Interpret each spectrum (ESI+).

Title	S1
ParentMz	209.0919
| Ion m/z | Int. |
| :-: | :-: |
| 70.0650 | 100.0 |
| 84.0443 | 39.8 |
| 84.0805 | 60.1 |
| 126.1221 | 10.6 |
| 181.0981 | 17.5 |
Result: Composition C10H13N2O3+; not identified further. The spectrum may be mixed. Retention time: 939 s. CE 50.
Fragment ions: m/z 70.0650 C4H8N+; m/z 84.0443 C4H6NO+; m/z 84.0805 C5H10N+
Candidates for C10H14N2O4 [M+H-H2O]+, with the chance of each: 0.29 PyroGlu-Pro, O=C1CCC(C(=O)N2CCCC2C(=O)O)N1; 0.71 not listed

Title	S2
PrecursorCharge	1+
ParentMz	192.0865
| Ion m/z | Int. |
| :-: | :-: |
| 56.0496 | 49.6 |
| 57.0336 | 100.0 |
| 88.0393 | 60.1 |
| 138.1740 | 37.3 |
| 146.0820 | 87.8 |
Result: C7H14NO5+; most likely C7H13NO5 as [M+H]+. No structure assigned. Retention time: 940 s. CE 50.
Fragment ions: m/z 56.0496 C3H6N+; m/z 57.0336 C3H5O+; m/z 88.0393 C3H6NO2+; m/z 146.0820 C6H12NO3+ (CH2O2 lost)
Candidates for C7H13NO5 [M+H]+, with the chance of each: 0.13 3-methoxy-2-(methoxycarbonylamino)butanoic acid, COC(=O)NC(C(=O)O)C(C)OC; 0.07 O=C(O)C1C(O)C(O)CN1CCO (in silico); 0.80 not listed

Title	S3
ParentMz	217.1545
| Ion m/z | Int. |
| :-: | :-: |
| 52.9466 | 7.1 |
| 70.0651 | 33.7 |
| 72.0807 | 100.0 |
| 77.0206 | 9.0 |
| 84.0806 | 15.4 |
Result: [M+H]+ of C10H20N2O3; a weak lead is Valylvaline, CC(C)C(N)C(=O)NC(C(=O)O)C(C)C or something close to it. Class: Carboxylic acids and derivatives. Retention time: 937 s. CE 50.
Fragment ions: m/z 70.0651 C4H8N+; m/z 72.0807 C4H10N+; m/z 84.0806 C5H10N+
Candidates for C10H20N2O3 [M+H]+, with the chance of each: 0.52 Valylvaline, CC(C)C(N)C(=O)NC(C(=O)O)C(C)C; 0.48 not listed

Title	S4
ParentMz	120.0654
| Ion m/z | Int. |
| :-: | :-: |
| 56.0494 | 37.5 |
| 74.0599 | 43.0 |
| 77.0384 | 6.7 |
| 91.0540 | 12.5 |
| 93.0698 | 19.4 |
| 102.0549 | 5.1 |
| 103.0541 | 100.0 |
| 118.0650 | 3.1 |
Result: Composition C4H10NO3+; not identified further. Retention time: 936 s. CE 50.

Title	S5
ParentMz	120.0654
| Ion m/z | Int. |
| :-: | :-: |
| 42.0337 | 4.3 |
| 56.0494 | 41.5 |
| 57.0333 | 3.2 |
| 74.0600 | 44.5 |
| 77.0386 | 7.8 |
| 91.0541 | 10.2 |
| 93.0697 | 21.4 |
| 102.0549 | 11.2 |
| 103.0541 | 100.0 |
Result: Composition C4H10NO3+; not identified further. Retention time: 940 s. CE 50.

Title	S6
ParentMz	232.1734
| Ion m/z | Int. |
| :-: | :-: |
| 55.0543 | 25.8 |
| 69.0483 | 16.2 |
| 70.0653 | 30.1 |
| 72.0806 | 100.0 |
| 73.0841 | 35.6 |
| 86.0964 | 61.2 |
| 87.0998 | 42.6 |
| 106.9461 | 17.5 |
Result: [M+H]+ of C11H22N2O3; a weak lead is ValylIsoleucine, CCC(C)C(NC(=O)C(N)C(C)C)C(=O)O or something close to it. Class: Carboxylic acids and derivatives. What was isolated is the M+1 isotope of that ion. Retention time: 938 s. CE 50.

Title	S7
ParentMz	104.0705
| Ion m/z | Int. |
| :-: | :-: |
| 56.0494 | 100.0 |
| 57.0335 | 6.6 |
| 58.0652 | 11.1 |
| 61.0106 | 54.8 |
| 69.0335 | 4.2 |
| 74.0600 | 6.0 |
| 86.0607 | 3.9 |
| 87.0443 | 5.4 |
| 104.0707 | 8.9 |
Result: C4H10NO2+; most likely C4H9NO2 as [M+H]+. No structure assigned. Retention time: 940 s. CE 50.
Fragment ions: m/z 56.0494 C3H6N+ (CH4O2 lost); m/z 57.0335 C3H5O+ (CH5NO lost); m/z 58.0652 C3H8N+ (CH2O2 lost); m/z 69.0335 C4H5O+ (H2O + NH3 lost); m/z 74.0600 C3H8NO+ (CH2O lost); m/z 87.0443 C4H7O2+ (NH3 lost); m/z 104.0707 precursor
Candidates for C4H9NO2 [M+H]+, with the chance of each: 0.11 (3-aminooxetan-3-yl)methanol, NC1(CO)COC1; 0.89 not listed

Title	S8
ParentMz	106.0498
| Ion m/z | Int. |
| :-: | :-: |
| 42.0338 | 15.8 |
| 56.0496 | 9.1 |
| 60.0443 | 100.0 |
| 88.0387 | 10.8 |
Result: [M+H]+ of C3H7NO3, probably SERINE, NC(CO)C(=O)O. Class: Carboxylic acids and derivatives. Retention time: 936 s. CE 50.
Fragment ions: m/z 42.0338 C2H4N+ (CH2O2 + H2O lost); m/z 60.0443 C2H6NO+ (CH2O2 lost); m/z 88.0387 C3H6NO2+ (H2O lost)
Candidates for C3H7NO3 [M+H]+, with the chance of each: 0.72 SERINE, NC(CO)C(=O)O; 0.28 not listed

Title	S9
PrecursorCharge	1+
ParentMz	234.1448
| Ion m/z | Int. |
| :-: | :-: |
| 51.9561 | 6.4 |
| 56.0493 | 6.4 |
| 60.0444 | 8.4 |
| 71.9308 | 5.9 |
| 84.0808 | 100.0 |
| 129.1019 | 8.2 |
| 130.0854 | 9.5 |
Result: [M+H]+ of C9H19N3O4; probably Seryl-lysine, NCCCCC(NC(=O)C(N)CO)C(=O)O or a near isomer. Class: Carboxylic acids and derivatives. Retention time: 935 s. CE 50.
Fragment ions: m/z 56.0493 C3H6N+; m/z 60.0444 C2H6NO+; m/z 84.0808 C5H10N+; m/z 129.1019 C6H13N2O+; m/z 130.0854 C6H12NO2+
Candidates for C9H19N3O4 [M+H]+, with the chance of each: 0.76 Seryl-lysine, NCCCCC(NC(=O)C(N)CO)C(=O)O; 0.24 not listed

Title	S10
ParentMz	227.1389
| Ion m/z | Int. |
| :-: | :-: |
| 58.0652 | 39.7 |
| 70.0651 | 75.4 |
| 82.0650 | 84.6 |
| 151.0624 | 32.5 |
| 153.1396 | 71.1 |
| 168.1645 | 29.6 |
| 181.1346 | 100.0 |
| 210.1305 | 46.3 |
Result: Composition C11H19N2O3+; not identified further. This scan alone may not settle the call. Retention time: 938 s. CE 50.

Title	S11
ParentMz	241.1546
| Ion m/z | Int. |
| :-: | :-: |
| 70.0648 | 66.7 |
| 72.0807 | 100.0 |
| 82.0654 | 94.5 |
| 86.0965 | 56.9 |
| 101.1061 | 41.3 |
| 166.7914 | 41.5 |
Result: C12H21N2O3+; most likely C12H20N2O3 as [M+H]+. No structure assigned. Class: Carboxylic acids and derivatives. Retention time: 940 s. CE 50.
Fragment ions: m/z 70.0648 C4H8N+; m/z 72.0807 C4H10N+; m/z 82.0654 C5H8N+; m/z 86.0965 C5H12N+

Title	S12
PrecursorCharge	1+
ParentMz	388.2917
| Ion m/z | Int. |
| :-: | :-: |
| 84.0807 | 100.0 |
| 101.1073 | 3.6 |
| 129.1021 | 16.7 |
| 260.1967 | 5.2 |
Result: C18H38N5O4+; most likely C18H37N5O4 as [M+H]+. No structure assigned. Retention time: 939 s. CE 50.
Fragment ions: m/z 84.0807 C5H10N+; m/z 129.1021 C6H13N2O+; m/z 260.1967 C12H26N3O3+
Candidates for C18H37N5O4 [M+H]+, with the chance of each: 0.13 lysylleucyllysine, CC(C)CC(NC(=O)C(N)CCCCN)C(=O)NC(CCCCN)C(=O)O; 0.04 leucyllysyllysine, CC(C)CC(N)C(=O)NC(CCCCN)C(=O)NC(CCCCN)C(=O)O; 0.04 lysylisoleucyllysine, CCC(C)C(NC(=O)C(N)CCCCN)C(=O)NC(CCCCN)C(=O)O; 0.79 not listed

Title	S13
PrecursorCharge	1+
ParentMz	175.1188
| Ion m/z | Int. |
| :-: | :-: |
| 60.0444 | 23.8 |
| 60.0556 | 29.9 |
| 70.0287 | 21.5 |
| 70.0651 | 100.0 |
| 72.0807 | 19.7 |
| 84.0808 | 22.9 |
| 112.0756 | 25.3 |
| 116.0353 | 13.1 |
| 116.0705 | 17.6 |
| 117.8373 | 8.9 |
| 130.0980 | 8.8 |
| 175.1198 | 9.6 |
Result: [M+H]+ of C6H14N4O2, probably Arginine, NC(N)=NCCCC(N)C(=O)O. Class: Carboxylic acids and derivatives. Retention time: 937 s. CE 50.
Fragment ions: m/z 60.0444 C2H6NO+; m/z 70.0287 C3H4NO+; m/z 70.0651 C4H8N+; m/z 72.0807 C4H10N+; m/z 84.0808 C5H10N+ (CH5N3O2 lost); m/z 116.0705 C5H10NO2+ (CH5N3 lost); m/z 130.0980 C5H12N3O+ (CH3NO lost); m/z 175.1198 precursor
Candidates for C6H14N4O2 [M+H]+, with the chance of each: 0.72 Arginine, NC(N)=NCCCC(N)C(=O)O; 0.28 not listed

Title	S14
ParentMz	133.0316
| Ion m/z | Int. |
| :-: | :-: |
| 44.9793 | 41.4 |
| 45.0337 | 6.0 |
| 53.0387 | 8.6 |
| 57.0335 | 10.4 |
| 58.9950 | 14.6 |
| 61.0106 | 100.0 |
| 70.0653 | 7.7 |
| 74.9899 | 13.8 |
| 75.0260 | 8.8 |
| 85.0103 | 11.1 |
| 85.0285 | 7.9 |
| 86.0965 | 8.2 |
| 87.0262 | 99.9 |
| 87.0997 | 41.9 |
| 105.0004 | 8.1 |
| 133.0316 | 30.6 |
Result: C5H9O2S+; most likely C5H8O2S as [M+H]+. No structure assigned. The spectrum may be mixed. Retention time: 935 s. CE 50.
Fragment ions: m/z 44.9793 CHS+ (C4H8O2 lost); m/z 45.0337 C2H5O+ (C3H4OS lost); m/z 53.0387 C4H5+ (CH4O2S lost); m/z 57.0335 C3H5O+ (C2H4OS lost); m/z 58.9950 C2H3S+ (C3H6O2 lost); m/z 61.0106 C2H5S+ (C3H4O2 lost); m/z 74.9899 C2H3OS+ (C3H6O lost); m/z 75.0260 C3H7S+ (C2H2O2 lost); m/z 85.0103 C4H5S+ (CH4O2 lost); m/z 85.0285 C4H5O2+ (CH4S lost); m/z 87.0262 C4H7S+ (CH2O2 lost); m/z 105.0004 C3H5O2S+ (C2H4 lost); m/z 133.0316 precursor
Candidates for C5H8O2S [M+H]+, with the chance of each: 0.19 3-methylsulfanyloxolan-2-one, CSC1CCOC1=O; 0.81 not listed

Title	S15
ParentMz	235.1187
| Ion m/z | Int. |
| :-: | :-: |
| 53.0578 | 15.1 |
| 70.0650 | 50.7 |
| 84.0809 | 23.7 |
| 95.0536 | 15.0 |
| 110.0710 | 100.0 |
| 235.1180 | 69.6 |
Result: [M+H]+ of C11H14N4O2, probably Cyclo(his-pro), O=C1C(Cc2cnc[nH]2)N=C(O)C2CCCN12. Class: Carboxylic acids and derivatives. Retention time: 939 s. CE 50.
Fragment ions: m/z 70.0650 C4H8N+ pyrrolinium (proline/pyrrolidine immonium); m/z 84.0809 C5H10N+; m/z 110.0710 C5H8N3+ histidine immonium; m/z 235.1180 precursor
Candidates for C11H14N4O2 [M+H]+, with the chance of each: 0.76 Cyclo(his-pro), O=C1C(Cc2cnc[nH]2)N=C(O)C2CCCN12; 0.24 not listed

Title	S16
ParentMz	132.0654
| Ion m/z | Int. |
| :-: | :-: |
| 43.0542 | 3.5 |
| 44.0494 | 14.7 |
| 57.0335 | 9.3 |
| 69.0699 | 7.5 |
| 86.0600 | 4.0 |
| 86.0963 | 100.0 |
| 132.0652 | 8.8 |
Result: Composition C5H10NO3+; not identified further. Some main peaks are unassigned, so the spectrum may be mixed. The spectrum may be mixed. Retention time: 937 s. CE 50.

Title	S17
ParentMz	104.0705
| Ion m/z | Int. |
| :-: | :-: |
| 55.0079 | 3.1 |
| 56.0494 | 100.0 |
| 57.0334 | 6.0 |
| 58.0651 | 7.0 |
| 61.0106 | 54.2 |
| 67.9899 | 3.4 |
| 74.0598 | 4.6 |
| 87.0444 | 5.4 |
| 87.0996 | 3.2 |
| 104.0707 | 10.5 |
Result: C4H10NO2+; most likely C4H9NO2 as [M+H]+. No structure assigned. Retention time: 936 s. CE 50.
Fragment ions: m/z 56.0494 C3H6N+ (CH4O2 lost); m/z 57.0334 C3H5O+ (CH5NO lost); m/z 58.0651 C3H8N+ (CH2O2 lost); m/z 74.0598 C3H8NO+ (CH2O lost); m/z 87.0444 C4H7O2+ (NH3 lost); m/z 104.0707 precursor
Candidates for C4H9NO2 [M+H]+, with the chance of each: 0.11 (3-aminooxetan-3-yl)methanol, NC1(CO)COC1; 0.89 not listed

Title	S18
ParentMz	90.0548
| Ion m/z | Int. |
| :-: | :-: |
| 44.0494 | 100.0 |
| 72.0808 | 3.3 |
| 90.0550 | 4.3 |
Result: [M+H]+ of C3H7NO2; best candidate, uncertain: Alanine, CC(N)C(=O)O. Class: Carboxylic acids and derivatives. Retention time: 939 s. CE 50.
Fragment ions: m/z 44.0494 C2H6N+ (CH2O2 lost); m/z 90.0550 precursor
Candidates for C3H7NO2 [M+H]+, with the chance of each: 0.51 Alanine, CC(N)C(=O)O; 0.13 Sarcosine, CNCC(=O)O; 0.36 not listed

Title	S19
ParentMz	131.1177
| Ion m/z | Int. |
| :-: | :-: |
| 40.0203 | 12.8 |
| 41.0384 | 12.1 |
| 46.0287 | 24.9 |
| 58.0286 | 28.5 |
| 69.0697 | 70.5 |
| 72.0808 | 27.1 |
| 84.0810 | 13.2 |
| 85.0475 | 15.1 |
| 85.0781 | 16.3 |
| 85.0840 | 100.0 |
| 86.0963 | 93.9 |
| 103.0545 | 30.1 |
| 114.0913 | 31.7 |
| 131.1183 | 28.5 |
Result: C6H15N2O+; most likely C6H14N2O as [M+H]+. No structure assigned. Class: Carboxylic acids and derivatives. Retention time: 938 s. CE 50.
Fragment ions: m/z 41.0384 C3H5+ (C3H10N2O lost); m/z 46.0287 CH4NO+ (C5H11N lost); m/z 58.0286 C2H4NO+ (C4H11N lost); m/z 69.0697 C5H9+ (CH6N2O lost); m/z 72.0808 C4H10N+ (C2H5NO lost); m/z 84.0810 C5H10N+ (CH5NO lost); m/z 86.0963 C5H12N+ (CH3NO lost); m/z 114.0913 C6H12NO+ (NH3 lost); m/z 131.1183 precursor
Candidates for C6H14N2O [M+H]+, with the chance of each: 0.45 N-(5-aminopentyl)formamide, NCCCCCNC=O; 0.55 not listed

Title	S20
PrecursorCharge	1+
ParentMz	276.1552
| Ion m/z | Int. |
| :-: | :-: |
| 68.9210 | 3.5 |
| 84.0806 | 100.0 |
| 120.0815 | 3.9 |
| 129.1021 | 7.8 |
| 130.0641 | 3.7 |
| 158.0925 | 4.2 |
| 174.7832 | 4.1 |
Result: C11H22N3O5+; most likely C11H21N3O5 as [M+H]+. No structure assigned. Retention time: 937 s. CE 50.
Fragment ions: m/z 84.0806 C5H10N+; m/z 129.1021 C6H13N2O+; m/z 158.0925 C6H12N3O2+
Candidates for C11H21N3O5 [M+H]+, with the chance of each: 0.15 lysylglutamic acid, NCCCCC(N)C(=O)NC(CCC(=O)O)C(=O)O; 0.04 gamma-Glutamyllysine, NCCCCC(NC(=O)CCC(N)C(=O)O)C(=O)O; 0.81 not listed

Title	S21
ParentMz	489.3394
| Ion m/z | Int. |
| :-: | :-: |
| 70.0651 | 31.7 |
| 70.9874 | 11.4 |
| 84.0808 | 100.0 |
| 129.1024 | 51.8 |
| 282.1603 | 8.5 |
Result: C22H45N6O6+; most likely C22H44N6O6 as [M+H]+. No structure assigned. Retention time: 940 s. CE 50.
Fragment ions: m/z 70.0651 C4H8N+; m/z 84.0808 C5H10N+; m/z 129.1024 C6H13N2O+

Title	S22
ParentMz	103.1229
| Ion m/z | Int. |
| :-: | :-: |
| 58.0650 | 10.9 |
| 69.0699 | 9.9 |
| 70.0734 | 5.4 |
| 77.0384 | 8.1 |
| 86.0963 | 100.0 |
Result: [M+H]+ of C5H14N2, probably Cadaverine, NCCCCCN. Class: Organonitrogen compounds. Retention time: 937 s. CE 50.
Fragment ions: m/z 58.0650 C3H8N+ (C2H7N lost); m/z 86.0963 C5H12N+ (NH3 lost)
Candidates for C5H14N2 [M+H]+, with the chance of each: 0.75 Cadaverine, NCCCCCN; 0.25 not listed

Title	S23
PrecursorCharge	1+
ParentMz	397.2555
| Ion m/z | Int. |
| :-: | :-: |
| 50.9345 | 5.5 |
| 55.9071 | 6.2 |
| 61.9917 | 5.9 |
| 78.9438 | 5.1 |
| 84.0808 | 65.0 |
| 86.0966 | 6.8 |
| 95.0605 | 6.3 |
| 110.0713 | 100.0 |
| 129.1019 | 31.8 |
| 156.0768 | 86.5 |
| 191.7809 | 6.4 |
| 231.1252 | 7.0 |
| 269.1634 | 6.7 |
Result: [M+H]+ of C18H32N6O4; a weak lead is CC(C)CC(NC(=O)C(Cc1cnc[nH]1)NC(=O)C(N)CCCCN)C(=O)O or something close to it. Class: Polypeptides. Retention time: 938 s. CE 50.
Fragment ions: m/z 84.0808 C5H10N+; m/z 86.0966 C5H12N+; m/z 95.0605 C5H7N2+; m/z 110.0713 C5H8N3+; m/z 129.1019 C6H13N2O+; m/z 156.0768 C6H10N3O2+

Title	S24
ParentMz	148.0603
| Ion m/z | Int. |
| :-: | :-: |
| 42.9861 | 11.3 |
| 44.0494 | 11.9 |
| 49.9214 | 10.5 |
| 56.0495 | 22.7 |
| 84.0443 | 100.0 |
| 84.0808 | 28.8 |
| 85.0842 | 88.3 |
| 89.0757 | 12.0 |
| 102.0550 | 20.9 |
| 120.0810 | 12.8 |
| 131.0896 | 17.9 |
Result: Composition C5H10NO4+; not identified further. Possibly formed in the source. The spectrum may be mixed. Retention time: 939 s. CE 50.

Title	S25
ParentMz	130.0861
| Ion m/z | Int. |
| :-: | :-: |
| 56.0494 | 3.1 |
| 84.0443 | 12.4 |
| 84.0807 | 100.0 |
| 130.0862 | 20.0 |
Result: [M+H]+ of C6H11NO2; best candidate, uncertain: Pipecolic acid, O=C(O)C1CCCCN1. Class: Carboxylic acids and derivatives. Retention time: 940 s. CE 50.
Fragment ions: m/z 84.0443 C4H6NO+ (C2H6O lost); m/z 84.0807 C5H10N+ (CH2O2 lost); m/z 130.0862 precursor
Candidates for C6H11NO2 [M+H]+, with the chance of each: 0.70 Pipecolic acid, O=C(O)C1CCCCN1; 0.30 not listed

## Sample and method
Mass spectrometer: Thermo Orbitrap Exploris 240
This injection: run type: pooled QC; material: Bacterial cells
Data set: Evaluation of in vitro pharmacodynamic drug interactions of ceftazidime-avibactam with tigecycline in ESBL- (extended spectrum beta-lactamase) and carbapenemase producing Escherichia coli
